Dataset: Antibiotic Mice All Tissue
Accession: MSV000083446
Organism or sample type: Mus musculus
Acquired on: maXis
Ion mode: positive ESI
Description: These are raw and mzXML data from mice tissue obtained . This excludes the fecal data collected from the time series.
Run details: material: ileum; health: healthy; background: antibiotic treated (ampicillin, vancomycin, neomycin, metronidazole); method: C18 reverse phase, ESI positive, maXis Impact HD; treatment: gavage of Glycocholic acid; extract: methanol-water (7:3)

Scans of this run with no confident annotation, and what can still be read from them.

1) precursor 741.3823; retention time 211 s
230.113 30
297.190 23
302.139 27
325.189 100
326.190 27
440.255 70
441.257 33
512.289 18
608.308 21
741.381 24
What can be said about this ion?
Ion formula probably C32H53N8O12+. A better scan would help confirm this.

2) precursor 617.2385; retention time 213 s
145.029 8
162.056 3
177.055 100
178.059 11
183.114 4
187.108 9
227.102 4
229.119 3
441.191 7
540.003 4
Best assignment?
Ion C30H37N2O12+, likely [M+H]+ of C30H36N2O12; structure open.
Annotated peaks: 227.102 = C10H15N2O4+; 187.108 = C8H15N2O3+; 183.114 = C9H15N2O2+; 177.055 = C10H9O3+; 145.029 = C9H5O2+
Candidates for C30H36N2O12 [M+H]+, with the chance of each: COc1cc(C=CC(=O)NCCCCNC(=O)C=Cc2ccc(OC3OC(C(=O)O)C(O)C(O)C3O)c(OC)c2)ccc1O (in silico): 0.20; none of these: 0.80

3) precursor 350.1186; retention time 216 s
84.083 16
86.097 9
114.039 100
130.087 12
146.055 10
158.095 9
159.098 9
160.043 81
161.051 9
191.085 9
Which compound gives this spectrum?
[M+H]+ of C16H19N3O4S; a weak lead is Ampicillin, CC1(C)SC2C(NC(=O)C(N)c3ccccc3)C(=O)N2C1C(=O)O or something close to it.
Annotated peaks: 160.043 = C6H10NO2S+ loss of C10H10N2O2; 158.095 = C11H12N+ loss of C5H8N2O4S; 146.055 = C4H8N3O3+; 130.087 = C6H12NO2+; 114.039 = C5H8NS+; 86.097 = C5H12N+
Candidates for C16H19N3O4S [M+H]+, with the chance of each: Ampicillin, CC1(C)SC2C(NC(=O)C(N)c3ccccc3)C(=O)N2C1C(=O)O: 0.58; Penicillin T, CC1(C)SC2C(NC(=O)Cc3ccc(N)cc3)C(=O)N2C1C(=O)O: 0.03; CC1(C)SC(C2NC(=O)C(c3ccccc3)NC2=O)NC1C(=O)O: 0.03; none of these: 0.36

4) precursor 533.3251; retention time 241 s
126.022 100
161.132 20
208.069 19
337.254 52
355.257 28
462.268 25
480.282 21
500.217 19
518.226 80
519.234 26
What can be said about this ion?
[M+NH4]+ of C26H45NO7S; probably taurohyocholic acid, CC(CCC(=O)NCCS(=O)(=O)O)C1CCC2C3C(O)C(O)C4CC(O)CCC4(C)C3CCC12C or a near isomer. Likely class: Steroids and steroid derivatives.
Annotated peaks: 480.282 = C26H42NO5S+ loss of 2 H2O + NH3; 462.268 = C26H40NO4S+ loss of H9NO3; 355.257 = C19H35N2O4+ loss of C7H14O3S; 161.132 = C12H17+; 126.022 = C2H8NO3S+
Candidates for C26H45NO7S [M+NH4]+, with the chance of each: taurohyocholic acid, CC(CCC(=O)NCCS(=O)(=O)O)C1CCC2C3C(O)C(O)C4CC(O)CCC4(C)C3CCC12C: 0.43; CC(CCC(=O)NCCS(=O)(=O)O)C1CCC2C3(O)CCC4CC(O)CCC4(C)C3CC(O)C12C: 0.14; CC(CCC(=O)NCCS(=O)(=O)O)C1CCC2(O)C3C(O)CC4CC(O)CCC4(C)C3CCC12C: 0.04; none of these: 0.39

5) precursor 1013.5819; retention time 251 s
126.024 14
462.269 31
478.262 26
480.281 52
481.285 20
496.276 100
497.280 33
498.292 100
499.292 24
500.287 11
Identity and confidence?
Ion formula probably C52H89N2O13S2+. This ion alone may not settle the call.

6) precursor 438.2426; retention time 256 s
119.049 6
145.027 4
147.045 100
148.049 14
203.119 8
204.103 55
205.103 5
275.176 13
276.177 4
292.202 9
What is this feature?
[M+H]+ of C25H31N3O4, probably Dicoumaroyl Spermidine, O=C(C=Cc1ccc(O)cc1)NCCCCNCCCNC(=O)C=Cc1ccc(O)cc1.
Annotated peaks: 292.202 = C16H26N3O2+ loss of C9H6O2; 205.103 = C16H13+; 204.103 = C12H14NO2+ (*CCCNC(=O)C=Cc1ccc(O)cc1); 203.119 = C12H15N2O+; 147.045 = C9H7O2+ coumaroyl acylium; 145.027 = C9H5O2+; 119.049 = C8H7O+ (*C=Cc1ccc(O)cc1)
Candidates for C25H31N3O4 [M+H]+, with the chance of each: Dicoumaroyl Spermidine, O=C(C=Cc1ccc(O)cc1)NCCCCNCCCNC(=O)C=Cc1ccc(O)cc1: 0.76; O=C1CC(c2ccc(O)cc2)NCCCN(C(=O)C=Cc2ccc(O)cc2)CCCCN1: 0.07; none of these: 0.17

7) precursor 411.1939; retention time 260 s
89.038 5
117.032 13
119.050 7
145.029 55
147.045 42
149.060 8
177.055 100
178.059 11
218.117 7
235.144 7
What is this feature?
[M+H]+ of C23H26N2O5; best candidate, uncertain: COc1cc(C=CC(=O)NCCCCNC(=O)C=Cc2ccc(O)cc2)ccc1O. Likely class: Cinnamic acids and derivatives. A better scan would help confirm this.
Annotated peaks: 235.144 = C13H19N2O2+ loss of C10H8O3; 218.117 = C13H16NO2+ loss of C10H11NO3; 177.055 = C10H9O3+; 149.060 = C9H9O2+; 147.045 = C9H7O2+; 145.029 = C9H5O2+; 119.050 = C8H7O+; 117.032 = C8H5O+; 89.038 = C7H5+
Candidates for C23H26N2O5 [M+H]+, with the chance of each: COc1cc(C=CC(=O)NCCCCNC(=O)C=Cc2ccc(O)cc2)ccc1O: 0.67; none of these: 0.33

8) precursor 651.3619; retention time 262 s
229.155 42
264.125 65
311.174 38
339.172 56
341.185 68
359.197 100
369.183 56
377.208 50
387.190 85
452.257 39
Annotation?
Ion C32H51N4O10+, likely [M+H]+ of C32H50N4O10; structure open. Likely class: Carboxylic acids and derivatives. A better scan would help confirm this.
Annotated peaks: 452.257 = C19H38N3O9+ loss of C13H13NO; 377.208 = C20H29N2O5+; 359.197 = C20H27N2O4+; 264.125 = C14H18NO4+; 229.155 = C11H21N2O3+
Candidates for C32H50N4O10 [M+H]+, with the chance of each: CC(C)CC(NC(=O)C(Cc1ccccc1)NCC(=O)C(O)C(O)C(O)CO)C(=O)NC(CC(C)C)C(=O)N1CCCC1C(=O)O (in silico): 0.14; none of these: 0.86

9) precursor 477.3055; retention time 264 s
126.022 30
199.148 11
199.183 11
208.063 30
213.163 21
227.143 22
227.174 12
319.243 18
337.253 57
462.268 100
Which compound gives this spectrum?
Ion formula probably C23H42N4NaO5+. This ion alone may not settle the call.
Annotated peaks: 227.143 = C16H19O+; 199.148 = C15H19+

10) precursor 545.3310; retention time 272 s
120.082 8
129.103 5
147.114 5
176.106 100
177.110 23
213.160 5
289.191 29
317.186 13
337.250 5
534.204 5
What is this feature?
Ion C29H45N4O6+, likely [M+H]+ of C29H44N4O6; structure open.
Annotated peaks: 317.186 = C18H25N2O3+; 289.191 = C17H25N2O2+; 213.160 = C11H21N2O2+; 176.106 = C11H14NO+; 147.114 = C6H15N2O2+; 129.103 = C6H13N2O+; 120.082 = C8H10N+

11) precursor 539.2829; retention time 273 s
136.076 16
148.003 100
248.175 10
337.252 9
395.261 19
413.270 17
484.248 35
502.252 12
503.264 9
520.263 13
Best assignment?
[M+Na]+ of C26H45NO7S; a weak lead is Taurocholic acid, CC(CCC(=O)NCCS(=O)(=O)O)C1CCC2C3C(O)CC4CC(O)CCC4(C)C3CC(O)C12C or something close to it. What was isolated is the M+1 isotope of that ion.

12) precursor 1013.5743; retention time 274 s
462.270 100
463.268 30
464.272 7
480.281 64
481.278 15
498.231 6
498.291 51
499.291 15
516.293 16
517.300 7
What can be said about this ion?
Ion formula probably C52H89N2O13S2+. This ion alone may not settle the call.

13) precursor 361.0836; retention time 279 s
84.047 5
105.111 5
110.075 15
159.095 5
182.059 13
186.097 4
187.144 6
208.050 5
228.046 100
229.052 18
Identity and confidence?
Ion C17H17N2O5S+, likely [M+H]+ of C17H16N2O5S; structure open. A better scan would help confirm this.
Annotated peaks: 182.059 = C12H8NO+ loss of C5H9NO4S

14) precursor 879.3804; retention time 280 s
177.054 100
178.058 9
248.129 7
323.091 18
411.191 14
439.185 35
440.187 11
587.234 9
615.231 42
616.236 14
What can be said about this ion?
Ion C48H55N4O12+, likely [M+H]+ of C48H54N4O12; structure open.
Annotated peaks: 248.129 = C14H18NO3+; 177.054 = C10H9O3+

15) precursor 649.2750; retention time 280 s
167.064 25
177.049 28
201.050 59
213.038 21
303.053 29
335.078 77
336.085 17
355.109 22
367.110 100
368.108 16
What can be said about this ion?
Ion C35H41N2O10+, likely [M+H]+ of C35H40N2O10; structure open. A better scan would help confirm this.
Annotated peaks: 336.085 = C19H14NO5+; 213.038 = C9H9O6+; 201.050 = C7H9N2O5+; 177.049 = C5H9N2O5+; 167.064 = C4H11N2O5+

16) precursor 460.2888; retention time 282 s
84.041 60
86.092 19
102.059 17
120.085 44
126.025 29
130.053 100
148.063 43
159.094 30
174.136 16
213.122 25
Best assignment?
Ion formula probably C23H42NO8+. A better scan would help confirm this. Some main peaks are unassigned, so the spectrum may be mixed.

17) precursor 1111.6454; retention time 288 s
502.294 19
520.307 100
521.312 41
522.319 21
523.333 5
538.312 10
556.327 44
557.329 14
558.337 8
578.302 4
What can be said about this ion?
The ion is C58H99N2O14S2+. This ion alone may not settle the call. Some main peaks are unassigned, so the spectrum may be mixed.

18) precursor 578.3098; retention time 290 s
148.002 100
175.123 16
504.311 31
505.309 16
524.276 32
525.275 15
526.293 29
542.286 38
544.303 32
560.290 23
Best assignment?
Ion formula probably C29H49NNaO7S+. Likely class: Steroids and steroid derivatives. A better scan would help confirm this.
Annotated peaks: 505.309 = C27H46NaO7+ loss of C2H3NS; 504.311 = C27H47NNaO4S+ loss of C2H2O3
Candidates for C29H49NO7S [M+Na]+, with the chance of each: CC(C=CCC(C)C1CCC2C3C(O)CC4CC(O)CCC4(C)C3CC(O)C12C)C(=O)NCCS(=O)(=O)O (in silico): 0.10; none of these: 0.90

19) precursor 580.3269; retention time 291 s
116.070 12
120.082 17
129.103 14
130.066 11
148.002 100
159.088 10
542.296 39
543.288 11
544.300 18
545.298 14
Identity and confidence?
Ion formula probably C29H51NNaO7S+. A better scan would help confirm this.
Annotated peaks: 130.066 = C9H8N+; 116.070 = C5H10NO2+

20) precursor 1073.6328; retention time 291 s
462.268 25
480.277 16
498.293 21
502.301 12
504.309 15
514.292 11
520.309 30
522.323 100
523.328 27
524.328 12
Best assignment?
Ion formula probably C50H97N4O16S2+. This ion alone may not settle the call. Some main peaks are unassigned, so the spectrum may be mixed.

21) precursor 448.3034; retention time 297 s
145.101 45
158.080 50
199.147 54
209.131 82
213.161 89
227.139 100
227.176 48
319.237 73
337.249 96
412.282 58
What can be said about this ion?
[M+H-H2O]+ of C26H43NO6; best candidate, uncertain: glycocholic acid, CC(CCC(=O)NCC(=O)O)C1CCC2C3C(O)CC4CC(O)CCC4(C)C3CC(O)C12C. Likely class: Steroids and steroid derivatives.
Annotated peaks: 412.282 = C26H38NO3+ loss of 2 H2O; 337.249 = C24H33O+ loss of C2H9NO4; 209.131 = C16H17+; 199.147 = C15H19+; 158.080 = C7H12NO3+; 145.101 = C11H13+
Candidates for C26H43NO6 [M+H-H2O]+, with the chance of each: glycocholic acid, CC(CCC(=O)NCC(=O)O)C1CCC2C3C(O)CC4CC(O)CCC4(C)C3CC(O)C12C: 0.69; CC(CCC(=O)NCC(=O)O)C1CCC2C3(O)CCC4CC(O)CCC4(C)C3CC(O)C12C: 0.03; none of these: 0.28

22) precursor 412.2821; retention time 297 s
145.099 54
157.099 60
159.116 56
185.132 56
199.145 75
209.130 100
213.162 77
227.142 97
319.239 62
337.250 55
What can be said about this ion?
The ion is C26H38NO3+. Possibly formed in the source.
Annotated peaks: 337.250 = C24H33O+ loss of C2H5NO2; 319.239 = C24H31+ loss of C2H7NO3; 227.142 = C16H19O+ loss of C10H19NO2; 213.162 = C16H21+ loss of C10H17NO3; 185.132 = C14H17+; 159.116 = C12H15+; 145.099 = C11H13+

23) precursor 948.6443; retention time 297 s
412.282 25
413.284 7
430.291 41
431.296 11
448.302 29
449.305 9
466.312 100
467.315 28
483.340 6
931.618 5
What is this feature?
[2M+NH4]+ of C26H43NO6, probably glycocholic acid, CC(CCC(=O)NCC(=O)O)C1CCC2C3C(O)CC4CC(O)CCC4(C)C3CC(O)C12C. This ion alone may not settle the call.
Annotated peaks: 931.618 = C52H87N2O12+ loss of NH3

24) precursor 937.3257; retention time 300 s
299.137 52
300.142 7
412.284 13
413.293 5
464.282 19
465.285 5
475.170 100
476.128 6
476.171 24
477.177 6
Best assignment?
Ion formula probably C45H53N4O18+.
Candidates for C45H52N4O18 [M+H]+, with the chance of each: Bilirubin diglucuronide, C=CC1=C(C)C(=Cc2[nH]c(Cc3[nH]c(C=C4NC(=O)C(C)=C4C=C)c(C)c3CCC(=O)OC3OC(C(=O)O)C(O)C(O)C3O)c(CCC(=O)OC3OC(C(=O)O)C(O)C(O)C3O)c2C)NC1=O: 0.37; none of these: 0.63

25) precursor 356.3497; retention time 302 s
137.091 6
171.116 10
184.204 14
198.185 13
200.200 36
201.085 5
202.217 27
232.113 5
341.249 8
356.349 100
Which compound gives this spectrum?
Ion formula probably C22H46NO2+. A better scan would help confirm this.

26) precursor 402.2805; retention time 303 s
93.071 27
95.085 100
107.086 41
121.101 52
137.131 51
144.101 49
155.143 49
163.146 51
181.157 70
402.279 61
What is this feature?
Ion C21H40NO6+, likely [M+H]+ of C21H39NO6; structure open. A better scan would help confirm this.
Annotated peaks: 181.157 = C12H21O+; 155.143 = C10H19O+; 144.101 = C7H14NO2+; 137.131 = C10H17+; 121.101 = C9H13+; 107.086 = C8H11+; 95.085 = C7H11+; 93.071 = C7H9+

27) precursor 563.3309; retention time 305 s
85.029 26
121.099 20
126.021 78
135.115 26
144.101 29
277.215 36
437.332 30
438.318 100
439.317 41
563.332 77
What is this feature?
Ion formula probably C27H51N2O8S+.
Annotated peaks: 563.332 = precursor; 277.215 = C18H29O2+; 144.101 = C7H14NO2+; 135.115 = C10H15+; 126.021 = C2H8NO3S+; 121.099 = C9H13+; 85.029 = C4H5O2+
Candidates for C27H50N2O8S [M+H]+, with the chance of each: C[N+](C)(C)CC(CC(=O)[O-])OC(=O)CCCCCCCC=CCCCCCCCC(=O)NCCS(=O)(=O)O (in silico): 0.18; none of these: 0.82

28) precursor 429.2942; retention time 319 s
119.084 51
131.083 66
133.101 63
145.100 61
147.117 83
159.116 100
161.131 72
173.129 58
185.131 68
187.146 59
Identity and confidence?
Ion formula probably C27H41O4+. A better scan would help confirm this.
Annotated peaks: 187.146 = C14H19+; 185.131 = C14H17+; 161.131 = C12H17+; 159.116 = C12H15+; 147.117 = C11H15+; 145.100 = C11H13+; 133.101 = C10H13+; 119.084 = C9H11+

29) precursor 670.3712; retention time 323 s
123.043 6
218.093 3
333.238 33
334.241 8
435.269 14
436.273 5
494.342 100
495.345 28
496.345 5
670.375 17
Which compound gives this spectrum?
Ion C34H56NO12+, likely [M+H]+ of C34H55NO12; structure open.
Annotated peaks: 670.375 = precursor; 494.342 = C28H48NO6+ loss of C6H8O6; 435.269 = C25H39O6+; 123.043 = C7H7O2+
Candidates for C34H55NO12 [M+H]+, with the chance of each: C[N+](C)(C)CC(CC(=O)[O-])OC(=O)CCCCCCCCCCCCCCc1cc(O)cc(OC2OC(C(=O)O)C(O)C(O)C2O)c1 (in silico): 0.22; none of these: 0.78

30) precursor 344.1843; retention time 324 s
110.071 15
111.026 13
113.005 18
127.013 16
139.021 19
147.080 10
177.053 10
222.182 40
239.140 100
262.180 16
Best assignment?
Ion formula probably C20H26NO4+. A better scan would help confirm this. Some main peaks are unassigned, so the spectrum may be mixed.
